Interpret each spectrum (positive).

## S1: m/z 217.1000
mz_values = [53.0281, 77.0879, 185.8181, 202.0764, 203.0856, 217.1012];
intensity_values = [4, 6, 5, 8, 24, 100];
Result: Formula candidates: C9H17N2O2S+ 0.16. Eluted at 4.4 min.

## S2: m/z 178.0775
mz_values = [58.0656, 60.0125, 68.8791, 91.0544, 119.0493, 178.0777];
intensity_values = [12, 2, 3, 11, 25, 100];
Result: Not annotated. Eluted at 4.4 min.

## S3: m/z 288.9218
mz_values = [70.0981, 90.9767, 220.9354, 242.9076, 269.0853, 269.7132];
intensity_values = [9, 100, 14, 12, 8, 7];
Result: Reads as inorganic or metal-containing ion. Estimated probability 0.80. Eluted at 4.6 min.

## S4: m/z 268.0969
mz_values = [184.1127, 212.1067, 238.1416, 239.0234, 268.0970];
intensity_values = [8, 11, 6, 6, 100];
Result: Ion formula C16H14NO3+; adduct and structure open. Estimated probability 0.92. Eluted at 4.8 min.
Fragment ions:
184.1127 = C13H14N+ loss of C3O3
212.1067 = C14H14NO+ loss of C2O2
268.0970 = C16H14NO3+ precursor
Chance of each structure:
0.30 Coumarin 343, O=C(O)c1cc2cc3c4c(c2oc1=O)CCCN4CCC3 as [M+H-H2O]+
0.03 7-methoxy-4-methyl-3-pyridin-3-ylchromen-2-one, COc1ccc2c(C)c(-c3cccnc3)c(=O)oc2c1 as [M+H]+
0.67 not listed

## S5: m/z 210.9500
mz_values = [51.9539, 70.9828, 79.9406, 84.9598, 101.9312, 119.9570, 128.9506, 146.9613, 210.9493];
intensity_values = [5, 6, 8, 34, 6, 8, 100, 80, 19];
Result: Reads as inorganic or metal-containing ion. Estimated probability 0.80. Eluted at 12.1 min.

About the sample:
Sample origin: Mus musculus
Acquired on: Q Exactive
Study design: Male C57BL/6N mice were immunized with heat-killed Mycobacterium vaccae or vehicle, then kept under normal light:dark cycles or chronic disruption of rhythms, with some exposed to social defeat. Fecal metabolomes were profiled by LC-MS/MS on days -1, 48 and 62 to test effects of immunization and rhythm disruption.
Run type: standard
Method: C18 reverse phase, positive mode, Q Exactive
Strain: C57BL/6N
Material: six standard mix (sulfamethazine, sulfamethizole, sulfachloropyridazine, amitriptyline, coumarin 314)
Data set: ONR Primary - Stool
Repository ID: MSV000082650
